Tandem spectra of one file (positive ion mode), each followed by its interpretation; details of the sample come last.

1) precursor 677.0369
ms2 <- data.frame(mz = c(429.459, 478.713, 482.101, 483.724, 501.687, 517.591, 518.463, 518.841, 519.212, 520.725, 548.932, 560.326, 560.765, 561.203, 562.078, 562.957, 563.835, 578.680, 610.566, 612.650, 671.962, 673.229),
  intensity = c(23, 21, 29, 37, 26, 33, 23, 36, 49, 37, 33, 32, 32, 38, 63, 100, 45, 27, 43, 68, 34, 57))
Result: Likely inorganic or metal-containing ion. Retention 1.1 min. CE 35.

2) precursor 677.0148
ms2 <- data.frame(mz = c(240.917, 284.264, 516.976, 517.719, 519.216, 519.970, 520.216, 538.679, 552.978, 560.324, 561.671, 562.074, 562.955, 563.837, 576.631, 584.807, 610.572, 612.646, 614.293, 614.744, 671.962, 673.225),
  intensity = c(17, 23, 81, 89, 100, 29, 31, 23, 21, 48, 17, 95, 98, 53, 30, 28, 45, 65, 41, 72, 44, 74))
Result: Likely inorganic or metal-containing ion. Retention 4.5 min. CE 35.

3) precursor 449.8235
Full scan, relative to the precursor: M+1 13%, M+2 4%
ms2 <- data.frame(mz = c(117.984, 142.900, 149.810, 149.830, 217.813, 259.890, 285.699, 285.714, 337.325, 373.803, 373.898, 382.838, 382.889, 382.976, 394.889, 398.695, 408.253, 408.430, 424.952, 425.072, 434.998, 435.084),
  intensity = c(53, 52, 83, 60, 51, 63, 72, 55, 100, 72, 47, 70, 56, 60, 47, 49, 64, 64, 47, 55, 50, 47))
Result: Likely inorganic or metal-containing ion. Retention 5.1 min. CE 35.

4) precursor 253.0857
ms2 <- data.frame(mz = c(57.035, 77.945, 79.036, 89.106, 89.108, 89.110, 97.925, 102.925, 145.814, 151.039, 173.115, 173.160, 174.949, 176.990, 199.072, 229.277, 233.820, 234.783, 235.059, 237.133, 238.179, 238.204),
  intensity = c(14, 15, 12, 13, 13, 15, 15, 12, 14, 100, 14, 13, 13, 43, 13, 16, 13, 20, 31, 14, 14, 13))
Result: Tentative composition C16H13O3+. Much of the strong signal is not assigned to this ion. Retention 6.6 min. CE 35.

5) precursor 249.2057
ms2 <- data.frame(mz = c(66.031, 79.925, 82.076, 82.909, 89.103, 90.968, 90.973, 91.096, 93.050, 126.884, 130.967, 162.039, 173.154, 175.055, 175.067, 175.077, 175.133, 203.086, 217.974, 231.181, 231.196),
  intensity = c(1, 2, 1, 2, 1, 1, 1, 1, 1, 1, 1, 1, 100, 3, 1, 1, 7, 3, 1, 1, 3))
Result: Ranked ion formulas (unconfirmed): C13H29O4+ (score 0.85, explains 42%). Top candidate: [M+H]+ of C13H28O4. Under C13H29O4+: fragments: 175.133 C9H19O3+, 173.154 C10H21O2+. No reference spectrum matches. Retention 7.0 min. CE 35.

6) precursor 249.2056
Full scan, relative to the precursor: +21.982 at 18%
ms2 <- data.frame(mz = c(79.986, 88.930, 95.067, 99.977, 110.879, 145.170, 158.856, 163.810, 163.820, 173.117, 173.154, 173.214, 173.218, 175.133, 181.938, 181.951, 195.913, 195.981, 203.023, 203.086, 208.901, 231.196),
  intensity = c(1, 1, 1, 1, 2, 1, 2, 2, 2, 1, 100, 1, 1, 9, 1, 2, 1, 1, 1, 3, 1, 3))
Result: Ranked ion formulas (unconfirmed): C13H29O4+ (score 0.80, explains 41%). Top candidate: [M+H]+ of C13H28O4. Under C13H29O4+: fragment formulas: 175.133 C9H19O3+, 173.154 C10H21O2+. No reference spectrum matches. Retention 8.8 min. CE 35.

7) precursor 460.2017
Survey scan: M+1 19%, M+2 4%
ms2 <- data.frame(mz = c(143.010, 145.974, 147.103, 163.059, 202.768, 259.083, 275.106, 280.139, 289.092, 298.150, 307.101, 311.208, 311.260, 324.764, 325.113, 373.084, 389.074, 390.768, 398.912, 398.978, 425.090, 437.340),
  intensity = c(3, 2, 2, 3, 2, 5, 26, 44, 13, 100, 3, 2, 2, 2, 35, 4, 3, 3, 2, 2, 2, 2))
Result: Mass differences fit C6H10O5 to 298.150, C6H12O6 to 280.139. Formula: undetermined. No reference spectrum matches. Retention 14.2 min. CE 35.

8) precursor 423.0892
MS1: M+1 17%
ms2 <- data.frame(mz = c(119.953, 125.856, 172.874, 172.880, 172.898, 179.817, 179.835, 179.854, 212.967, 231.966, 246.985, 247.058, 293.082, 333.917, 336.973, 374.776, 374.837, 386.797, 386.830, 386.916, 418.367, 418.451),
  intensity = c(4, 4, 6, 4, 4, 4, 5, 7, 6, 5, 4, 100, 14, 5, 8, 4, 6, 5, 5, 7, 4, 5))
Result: Likely inorganic or metal-containing ion. Retention 14.3 min. CE 35.

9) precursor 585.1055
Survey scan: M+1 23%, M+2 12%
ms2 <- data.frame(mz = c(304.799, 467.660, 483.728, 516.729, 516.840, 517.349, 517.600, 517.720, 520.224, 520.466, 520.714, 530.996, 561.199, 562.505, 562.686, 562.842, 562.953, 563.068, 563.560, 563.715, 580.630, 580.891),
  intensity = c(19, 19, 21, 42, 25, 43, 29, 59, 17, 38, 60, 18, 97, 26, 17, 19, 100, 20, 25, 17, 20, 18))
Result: Likely inorganic or metal-containing ion. Retention 14.5 min. CE 35.

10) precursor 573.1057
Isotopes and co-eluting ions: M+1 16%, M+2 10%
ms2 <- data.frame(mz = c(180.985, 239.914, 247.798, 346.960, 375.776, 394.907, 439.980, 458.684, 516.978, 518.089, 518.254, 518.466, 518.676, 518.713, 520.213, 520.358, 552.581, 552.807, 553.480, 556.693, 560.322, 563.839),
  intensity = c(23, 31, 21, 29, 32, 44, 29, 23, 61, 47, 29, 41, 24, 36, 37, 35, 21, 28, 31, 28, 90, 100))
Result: Likely inorganic or metal-containing ion. Retention 14.8 min. CE 35.

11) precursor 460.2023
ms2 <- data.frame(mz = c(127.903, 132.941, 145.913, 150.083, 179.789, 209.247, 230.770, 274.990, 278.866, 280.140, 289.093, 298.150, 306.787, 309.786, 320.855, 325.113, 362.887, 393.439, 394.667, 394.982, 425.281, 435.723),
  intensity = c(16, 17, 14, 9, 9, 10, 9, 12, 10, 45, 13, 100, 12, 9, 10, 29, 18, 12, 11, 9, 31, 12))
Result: Mass differences fit C6H10O5 to 298.150, C6H12O6 to 280.140. Formula: undetermined. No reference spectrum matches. Retention 16.7 min. CE 35.

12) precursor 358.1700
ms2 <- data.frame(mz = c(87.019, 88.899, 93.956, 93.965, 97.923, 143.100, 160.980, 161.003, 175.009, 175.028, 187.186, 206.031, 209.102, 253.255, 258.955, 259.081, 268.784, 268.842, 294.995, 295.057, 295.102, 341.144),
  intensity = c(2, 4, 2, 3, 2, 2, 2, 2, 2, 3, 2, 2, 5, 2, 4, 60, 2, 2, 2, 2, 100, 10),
  ion = c(NA, NA, NA, NA, NA, NA, NA, NA, NA, NA, NA, NA, "C8H17O6+ loss of C5H11NO4", NA, NA, "C11H15O7+ loss of C2H13NO3", NA, NA, NA, NA, "C11H19O9+ loss of C2H9NO", "C13H25O10+ loss of NH3"))
Result: Tentative composition C13H28NO10+. Class: Organooxygen compounds. Retention 16.8 min. CE 35.

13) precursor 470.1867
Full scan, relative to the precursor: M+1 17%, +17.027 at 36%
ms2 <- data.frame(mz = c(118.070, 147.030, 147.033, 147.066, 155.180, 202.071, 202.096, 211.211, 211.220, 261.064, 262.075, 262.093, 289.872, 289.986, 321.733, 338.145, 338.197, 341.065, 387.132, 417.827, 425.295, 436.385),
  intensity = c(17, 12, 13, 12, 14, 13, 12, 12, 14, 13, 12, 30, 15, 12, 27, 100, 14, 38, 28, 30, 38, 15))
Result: Tentative composition C18H32NO13+. Retention 17.1 min. CE 35.

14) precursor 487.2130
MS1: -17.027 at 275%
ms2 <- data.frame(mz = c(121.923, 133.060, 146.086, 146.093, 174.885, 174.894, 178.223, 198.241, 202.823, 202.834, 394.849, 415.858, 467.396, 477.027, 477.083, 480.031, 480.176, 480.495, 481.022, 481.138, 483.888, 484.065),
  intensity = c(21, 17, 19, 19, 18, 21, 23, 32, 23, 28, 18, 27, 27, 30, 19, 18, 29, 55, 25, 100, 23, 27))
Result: Tentative composition C18H35N2O13+. Another ion of the same compound would help confirm this. Much of the strong signal is not assigned to this ion. Retention 17.1 min. CE 35.

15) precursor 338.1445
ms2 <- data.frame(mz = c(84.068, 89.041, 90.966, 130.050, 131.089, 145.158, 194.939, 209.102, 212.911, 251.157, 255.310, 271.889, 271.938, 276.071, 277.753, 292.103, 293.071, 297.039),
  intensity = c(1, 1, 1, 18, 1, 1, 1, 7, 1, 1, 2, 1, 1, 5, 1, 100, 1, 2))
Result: Mass differences fit C2H6O to 292.103. Formula: undetermined. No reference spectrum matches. Retention 17.3 min. CE 35.

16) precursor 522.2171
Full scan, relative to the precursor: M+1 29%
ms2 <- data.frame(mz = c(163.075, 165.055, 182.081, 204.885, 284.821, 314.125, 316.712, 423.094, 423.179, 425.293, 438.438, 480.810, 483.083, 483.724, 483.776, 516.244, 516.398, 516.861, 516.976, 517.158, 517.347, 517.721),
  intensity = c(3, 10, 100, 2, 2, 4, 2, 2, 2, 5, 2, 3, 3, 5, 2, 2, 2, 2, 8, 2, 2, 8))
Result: Ranked ion formulas (unconfirmed): C22H36NO13+ (score 0.27, explains 39%). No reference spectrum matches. Retention 17.4 min. CE 35.

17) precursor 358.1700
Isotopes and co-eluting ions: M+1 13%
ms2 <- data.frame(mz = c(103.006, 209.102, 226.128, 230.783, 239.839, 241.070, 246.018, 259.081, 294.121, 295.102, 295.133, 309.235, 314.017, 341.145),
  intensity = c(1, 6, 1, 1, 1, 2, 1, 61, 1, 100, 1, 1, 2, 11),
  ion = c(NA, "C8H17O6+ loss of C5H11NO4", NA, NA, NA, NA, NA, "C11H15O7+ loss of C2H13NO3", NA, "C11H19O9+ loss of C2H9NO", NA, NA, NA, "C13H25O10+ loss of NH3"))
Result: Tentative composition C13H28NO10+. Class: Organooxygen compounds. Retention 17.7 min. CE 35.

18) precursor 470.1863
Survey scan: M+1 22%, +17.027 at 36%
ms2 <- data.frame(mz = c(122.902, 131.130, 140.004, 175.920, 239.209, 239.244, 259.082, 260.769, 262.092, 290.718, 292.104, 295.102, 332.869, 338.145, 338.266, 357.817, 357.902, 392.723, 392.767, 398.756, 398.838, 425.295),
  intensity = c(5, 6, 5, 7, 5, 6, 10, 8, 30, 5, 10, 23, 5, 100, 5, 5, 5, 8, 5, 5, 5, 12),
  ion = c(NA, NA, NA, NA, NA, NA, "C11H15O7+", NA, "C10H16NO7+", NA, "C11H18NO8+ loss of C7H14O5", "C11H19O9+ loss of C7H13NO4", NA, "C13H24NO9+ loss of C5H8O4", NA, NA, NA, NA, NA, NA, NA, NA))
Result: Tentative composition C18H32NO13+. Retention 18.0 min. CE 35.

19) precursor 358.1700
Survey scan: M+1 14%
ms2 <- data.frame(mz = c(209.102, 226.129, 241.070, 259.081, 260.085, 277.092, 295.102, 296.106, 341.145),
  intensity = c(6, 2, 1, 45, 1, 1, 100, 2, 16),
  ion = c("C8H17O6+ loss of C5H11NO4", NA, NA, "C11H15O7+ loss of C2H13NO3", NA, NA, "C11H19O9+ loss of C2H9NO", NA, "C13H25O10+ loss of NH3"))
Result: Tentative composition C13H28NO10+. Class: Organooxygen compounds. Retention 18.4 min. CE 35.

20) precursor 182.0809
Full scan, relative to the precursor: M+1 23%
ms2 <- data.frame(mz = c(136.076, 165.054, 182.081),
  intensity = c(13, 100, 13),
  ion = c("C8H10NO+ loss of CH2O2", "C9H9O3+ loss of NH3", "precursor"))
Result: Composition C9H12NO3+; not identified further. This scan alone may not settle the call. Retention 19.0 min. CE 35.

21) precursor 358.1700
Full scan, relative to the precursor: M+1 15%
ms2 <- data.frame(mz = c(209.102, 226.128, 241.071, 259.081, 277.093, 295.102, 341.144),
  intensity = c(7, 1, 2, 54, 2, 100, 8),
  ion = c("C8H17O6+ loss of C5H11NO4", NA, NA, "C11H15O7+ loss of C2H13NO3", NA, "C11H19O9+ loss of C2H9NO", "C13H25O10+ loss of NH3"))
Result: Tentative composition C13H28NO10+. Class: Organooxygen compounds. Retention 19.4 min. CE 35.

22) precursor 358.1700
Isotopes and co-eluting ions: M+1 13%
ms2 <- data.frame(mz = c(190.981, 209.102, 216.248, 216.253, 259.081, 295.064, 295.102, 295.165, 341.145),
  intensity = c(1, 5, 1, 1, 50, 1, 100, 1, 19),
  ion = c(NA, "C8H17O6+ loss of C5H11NO4", NA, NA, "C11H15O7+ loss of C2H13NO3", NA, "C11H19O9+ loss of C2H9NO", NA, "C13H25O10+ loss of NH3"))
Result: Tentative composition C13H28NO10+. Retention 19.9 min. CE 35.

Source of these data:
Listed for the study as a whole: Petroselinum crispum, blank sample
Acquired on: LTQ-FT (Thermo Fisher Scientific)
This injection: treatment: cultivation shelf grown; cultivar: Paramount; organism: Petroselinum crispum; tissue: root
Title: LC-MS analysis of parsley
Accession: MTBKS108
